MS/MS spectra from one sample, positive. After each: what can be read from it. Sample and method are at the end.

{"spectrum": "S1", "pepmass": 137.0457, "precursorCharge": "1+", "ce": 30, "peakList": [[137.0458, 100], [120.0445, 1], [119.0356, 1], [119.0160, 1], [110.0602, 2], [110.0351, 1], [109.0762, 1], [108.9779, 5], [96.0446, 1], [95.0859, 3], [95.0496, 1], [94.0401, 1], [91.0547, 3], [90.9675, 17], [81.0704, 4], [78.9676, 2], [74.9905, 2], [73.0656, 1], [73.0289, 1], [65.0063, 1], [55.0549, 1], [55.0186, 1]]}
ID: Composition C5H5N4O+; not identified further. A better scan would help confirm this. Eluted at 10.1 min.

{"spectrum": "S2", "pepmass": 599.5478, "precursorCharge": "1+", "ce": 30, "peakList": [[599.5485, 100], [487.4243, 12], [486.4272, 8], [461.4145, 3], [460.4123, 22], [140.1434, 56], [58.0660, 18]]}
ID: Tentative composition C35H67N8+. Estimated probability 0.70. Eluted at 10.2 min.
Structure candidates for C35H66N8 [M+H]+, most likely first: CC(C)(C)CC(C)(C)Nc1nc2nc(n1)N(C1CC(C)(C)NC(C)(C)C1)CCCCCCN2C1CC(C)(C)NC(C)(C)C1 16%; Cc1nc(NC2CCCCC2)nc(N(CCCCCCN(C)C2CC(C)(C)NC(C)(C)C2)C2CC(C)(C)NC(C)(C)C2)n1 10%; other 74%
Annotated peaks: 58.0660 C3H8N+; 140.1434 C9H18N+; 460.4123 C26H50N7+; 486.4272 C28H52N7+; 487.4243 C27H51N8+; 599.5485 C35H67N8+ precursor

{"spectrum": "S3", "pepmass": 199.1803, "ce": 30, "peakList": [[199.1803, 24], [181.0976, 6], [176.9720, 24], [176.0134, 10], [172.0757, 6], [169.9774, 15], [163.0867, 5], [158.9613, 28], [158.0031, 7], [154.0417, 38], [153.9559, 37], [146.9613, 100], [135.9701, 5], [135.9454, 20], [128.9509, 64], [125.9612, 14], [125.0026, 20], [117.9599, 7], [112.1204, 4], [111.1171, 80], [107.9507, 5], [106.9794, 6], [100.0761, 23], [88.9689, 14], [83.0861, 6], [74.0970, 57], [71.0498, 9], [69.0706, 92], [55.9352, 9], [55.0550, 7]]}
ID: Likely formula C11H22N2O ([M+H]+, ion C11H23N2O+). Some main peaks are unassigned, so the spectrum may be mixed. The spectrum may be mixed. Eluted at 10.2 min.

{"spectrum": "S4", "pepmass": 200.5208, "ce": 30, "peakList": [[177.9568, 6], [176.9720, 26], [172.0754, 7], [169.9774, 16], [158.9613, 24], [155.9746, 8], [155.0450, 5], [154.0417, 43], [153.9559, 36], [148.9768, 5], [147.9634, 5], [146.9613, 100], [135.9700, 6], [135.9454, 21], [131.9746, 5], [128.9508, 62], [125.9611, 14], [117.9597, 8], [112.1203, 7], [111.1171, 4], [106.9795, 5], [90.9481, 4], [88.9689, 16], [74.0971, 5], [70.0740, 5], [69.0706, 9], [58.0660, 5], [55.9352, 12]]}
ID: Likely inorganic or metal-containing ion. Estimated probability 0.80. The spectrum may be mixed. Eluted at 10.2 min.

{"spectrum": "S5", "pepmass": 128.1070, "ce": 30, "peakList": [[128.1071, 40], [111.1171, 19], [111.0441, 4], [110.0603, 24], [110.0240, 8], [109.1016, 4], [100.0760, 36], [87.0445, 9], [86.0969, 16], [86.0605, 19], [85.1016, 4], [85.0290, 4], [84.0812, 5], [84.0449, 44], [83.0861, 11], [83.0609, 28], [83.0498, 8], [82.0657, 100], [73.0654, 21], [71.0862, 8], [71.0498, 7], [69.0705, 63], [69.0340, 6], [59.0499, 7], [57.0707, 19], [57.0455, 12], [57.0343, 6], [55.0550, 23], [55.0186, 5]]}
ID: Likely formula C7H13NO ([M+H]+, ion C7H14NO+). Estimated probability 0.76. The spectrum may be mixed. Eluted at 10.2 min.
Annotated peaks: 55.0186 C3H3O+ (loss of C4H11N); 55.0550 C4H7+ (loss of C3H7NO); 57.0343 C3H5O+ (loss of C4H9N); 57.0707 C4H9+ (loss of C3H5NO); 59.0499 C3H7O+ (loss of C4H7N); 69.0340 C4H5O+ (loss of C3H9N); 69.0705 C5H9+ (loss of C2H5NO); 71.0498 C4H7O+ (loss of C3H7N); 71.0862 C5H11+ (loss of C2H3NO); 73.0654 C4H9O+ (loss of C3H5N); 82.0657 C5H8N+ (loss of C2H6O); 83.0498 C5H7O+ (loss of C2H7N); 83.0861 C6H11+ (loss of CH3NO); 84.0449 C4H6NO+ (loss of C3H8); 84.0812 C5H10N+ (loss of C2H4O); 85.1016 C6H13+ (loss of HNCO); 86.0605 C4H8NO+ (loss of C3H6); 86.0969 C5H12N+ (loss of C2H2O); 100.0760 C5H10NO+ (loss of C2H4); 128.1071 C7H14NO+ precursor

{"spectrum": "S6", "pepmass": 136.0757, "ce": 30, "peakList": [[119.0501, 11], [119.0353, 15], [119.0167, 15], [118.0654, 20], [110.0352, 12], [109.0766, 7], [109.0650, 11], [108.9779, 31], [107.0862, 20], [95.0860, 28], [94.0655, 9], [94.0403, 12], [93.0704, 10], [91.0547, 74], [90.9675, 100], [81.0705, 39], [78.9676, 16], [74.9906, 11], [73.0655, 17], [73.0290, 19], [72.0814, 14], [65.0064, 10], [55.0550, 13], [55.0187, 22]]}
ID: Composition C8H10NO+; not identified further. The spectrum may be mixed. Eluted at 10.2 min.

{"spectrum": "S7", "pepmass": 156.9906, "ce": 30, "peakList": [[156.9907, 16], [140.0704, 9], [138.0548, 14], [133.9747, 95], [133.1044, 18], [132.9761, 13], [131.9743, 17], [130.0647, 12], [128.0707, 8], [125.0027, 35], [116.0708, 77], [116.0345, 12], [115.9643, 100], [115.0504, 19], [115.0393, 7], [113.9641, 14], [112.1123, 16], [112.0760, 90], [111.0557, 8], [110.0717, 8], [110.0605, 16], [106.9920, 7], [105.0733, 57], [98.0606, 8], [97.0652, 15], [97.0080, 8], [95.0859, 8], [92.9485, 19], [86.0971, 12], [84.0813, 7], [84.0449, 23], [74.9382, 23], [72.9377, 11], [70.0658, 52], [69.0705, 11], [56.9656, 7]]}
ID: No confident formula. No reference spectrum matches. Eluted at 10.2 min.

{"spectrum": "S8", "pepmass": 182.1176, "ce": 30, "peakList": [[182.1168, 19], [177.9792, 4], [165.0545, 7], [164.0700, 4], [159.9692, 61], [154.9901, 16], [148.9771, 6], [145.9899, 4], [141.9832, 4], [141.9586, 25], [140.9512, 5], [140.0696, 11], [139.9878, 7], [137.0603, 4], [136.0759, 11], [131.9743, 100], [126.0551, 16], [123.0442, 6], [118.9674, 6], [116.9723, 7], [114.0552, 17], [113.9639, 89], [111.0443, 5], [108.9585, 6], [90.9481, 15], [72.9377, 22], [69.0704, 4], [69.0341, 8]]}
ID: Composition C10H16NO2+; not identified further. May be an in-source fragment. Some main peaks are unassigned, so the spectrum may be mixed. Eluted at 10.2 min.

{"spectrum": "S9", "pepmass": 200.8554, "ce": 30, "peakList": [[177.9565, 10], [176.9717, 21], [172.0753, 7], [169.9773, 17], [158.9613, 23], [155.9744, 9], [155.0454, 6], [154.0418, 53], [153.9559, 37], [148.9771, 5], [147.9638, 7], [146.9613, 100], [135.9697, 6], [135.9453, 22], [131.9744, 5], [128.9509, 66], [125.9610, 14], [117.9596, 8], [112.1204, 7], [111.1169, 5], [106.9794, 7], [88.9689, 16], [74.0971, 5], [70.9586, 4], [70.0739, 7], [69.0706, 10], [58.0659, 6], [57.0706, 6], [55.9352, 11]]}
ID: Likely inorganic or metal-containing ion. Estimated probability 0.80. The spectrum may be mixed. Eluted at 10.2 min.

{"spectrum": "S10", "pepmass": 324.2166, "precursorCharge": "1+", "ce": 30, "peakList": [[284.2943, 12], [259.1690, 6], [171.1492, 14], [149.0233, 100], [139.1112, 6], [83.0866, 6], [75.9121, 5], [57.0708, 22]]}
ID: Likely formula C18H26O4 ([M+NH4]+, ion C18H30NO4+). A better scan would help confirm this. Estimated probability 0.90. Eluted at 10.2 min.
Structure candidates for C18H26O4 [M+NH4]+, most likely first: Dipentyl phthalate, CCCCCOC(=O)c1ccccc1C(=O)OCCCCC 20%; CC(C)CCCOC(=O)c1ccccc1C(=O)OCC(C)C 8%; Monoisodecyl phthalate, CC(C)CCCCCCCOC(=O)c1ccccc1C(=O)O 6%; 1-O-hexyl 2-O-(2-methylpropyl) benzene-1,2-dicarboxylate, CCCCCCOC(=O)c1ccccc1C(=O)OCC(C)C 5%; Diisopentyl phthalate, CC(C)CCOC(=O)c1ccccc1C(=O)OCCC(C)C 4%; other 57%
Annotated peaks: 57.0708 C4H9+; 83.0866 C6H11+; 139.1112 C9H15O+; 149.0233 C8H5O3+; 259.1690 C17H23O2+ (loss of CH7NO2)

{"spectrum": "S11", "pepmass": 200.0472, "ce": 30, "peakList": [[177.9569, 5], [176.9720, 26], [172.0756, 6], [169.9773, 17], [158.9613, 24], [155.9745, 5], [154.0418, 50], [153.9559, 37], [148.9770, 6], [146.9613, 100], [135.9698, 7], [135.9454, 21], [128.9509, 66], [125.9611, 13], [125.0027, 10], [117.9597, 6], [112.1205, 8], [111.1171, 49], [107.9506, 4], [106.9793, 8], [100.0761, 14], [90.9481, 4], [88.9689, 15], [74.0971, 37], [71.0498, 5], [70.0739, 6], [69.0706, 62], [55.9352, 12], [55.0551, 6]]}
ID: Composition C10H11KNO+; not identified further. This ion alone may not settle the call. Some main peaks are unassigned, so the spectrum may be mixed. The spectrum may be mixed. Eluted at 10.2 min.

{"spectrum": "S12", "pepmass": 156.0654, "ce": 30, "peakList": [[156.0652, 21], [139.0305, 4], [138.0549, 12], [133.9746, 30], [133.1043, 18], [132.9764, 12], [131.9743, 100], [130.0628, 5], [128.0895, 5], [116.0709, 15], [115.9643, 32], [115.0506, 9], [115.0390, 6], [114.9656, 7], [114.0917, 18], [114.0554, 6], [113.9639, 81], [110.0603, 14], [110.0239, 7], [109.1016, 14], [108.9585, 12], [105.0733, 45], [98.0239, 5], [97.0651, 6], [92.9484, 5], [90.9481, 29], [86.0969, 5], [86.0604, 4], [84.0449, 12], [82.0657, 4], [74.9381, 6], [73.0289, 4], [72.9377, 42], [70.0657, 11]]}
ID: Tentative composition C7H10NO3+. This spectrum alone may not be enough to confirm it. Some main peaks are unassigned, so the spectrum may be mixed. The spectrum may be mixed. Eluted at 10.2 min.

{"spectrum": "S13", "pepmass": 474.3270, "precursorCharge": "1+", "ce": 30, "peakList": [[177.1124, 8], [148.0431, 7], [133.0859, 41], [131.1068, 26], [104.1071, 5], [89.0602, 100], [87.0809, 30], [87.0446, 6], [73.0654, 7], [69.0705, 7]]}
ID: Small ions: 133.0859 C6H13O3+, 131.1068 C7H15O2+, 104.1071 C5H14NO+, 89.0602 C4H9O2+, 87.0809 C5H11O+, 87.0446 C4H7O2+, 73.0654 C4H9O+, 69.0705 C5H9+. No confident formula. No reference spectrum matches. Eluted at 10.2 min.

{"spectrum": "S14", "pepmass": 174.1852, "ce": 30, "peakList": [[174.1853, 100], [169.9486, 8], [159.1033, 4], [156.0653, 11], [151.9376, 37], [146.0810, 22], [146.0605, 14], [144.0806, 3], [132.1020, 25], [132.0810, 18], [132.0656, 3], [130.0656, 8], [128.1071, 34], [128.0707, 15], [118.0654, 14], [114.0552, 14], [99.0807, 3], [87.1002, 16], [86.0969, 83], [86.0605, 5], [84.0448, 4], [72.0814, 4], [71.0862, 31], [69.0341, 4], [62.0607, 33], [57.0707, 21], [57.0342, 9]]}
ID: Likely formula C10H23NO ([M+H]+, ion C10H24NO+). The spectrum may be mixed. Eluted at 10.2 min.

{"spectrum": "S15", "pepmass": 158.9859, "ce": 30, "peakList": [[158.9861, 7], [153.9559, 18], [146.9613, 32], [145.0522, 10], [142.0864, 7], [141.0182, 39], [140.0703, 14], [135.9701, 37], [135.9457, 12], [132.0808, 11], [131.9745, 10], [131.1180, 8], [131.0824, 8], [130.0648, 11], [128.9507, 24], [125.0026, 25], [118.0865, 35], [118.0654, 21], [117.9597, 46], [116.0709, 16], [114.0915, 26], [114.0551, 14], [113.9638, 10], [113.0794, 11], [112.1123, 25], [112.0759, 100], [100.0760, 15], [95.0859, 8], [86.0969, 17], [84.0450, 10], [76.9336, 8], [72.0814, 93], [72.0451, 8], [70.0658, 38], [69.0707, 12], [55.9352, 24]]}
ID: No confident formula. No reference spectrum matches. The spectrum may be mixed. Eluted at 10.2 min.

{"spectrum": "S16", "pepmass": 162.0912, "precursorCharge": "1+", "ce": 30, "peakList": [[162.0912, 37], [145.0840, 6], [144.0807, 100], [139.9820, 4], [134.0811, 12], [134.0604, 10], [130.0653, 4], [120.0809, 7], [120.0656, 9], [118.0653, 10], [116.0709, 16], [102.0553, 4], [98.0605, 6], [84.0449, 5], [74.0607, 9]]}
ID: Likely formula C10H11NO ([M+H]+, ion C10H12NO+). Estimated probability 0.77. The spectrum may be mixed. Eluted at 10.3 min.
Annotated peaks: 74.0607 C3H8NO+ (loss of C7H4); 84.0449 C4H6NO+ (loss of C6H6); 98.0605 C5H8NO+ (loss of C5H4); 118.0653 C8H8N+ (loss of C2H4O); 120.0809 C8H10N+ (loss of C2H2O); 130.0653 C9H8N+ (loss of CH4O); 134.0604 C8H8NO+ (loss of C2H4); 144.0807 C10H10N+ (loss of H2O); 162.0912 C10H12NO+ precursor

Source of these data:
Sample origin: Mus musculus
MS platform: Thermo Q Exactive Orbitrap
Study design: Mice underwent unilateral renal ischemia-reperfusion (UIR) or sham surgery, then received FG4592 or vehicle daily for 18 days. Kidney metabolomes at day 21 were compared to study the AKI to CKD transition and the effect of FG4592.
Method: positive mode
Material: kidney
Treatment: sham surgery
Time: day 21 after surgery
Strain: C57BL/6
Dataset: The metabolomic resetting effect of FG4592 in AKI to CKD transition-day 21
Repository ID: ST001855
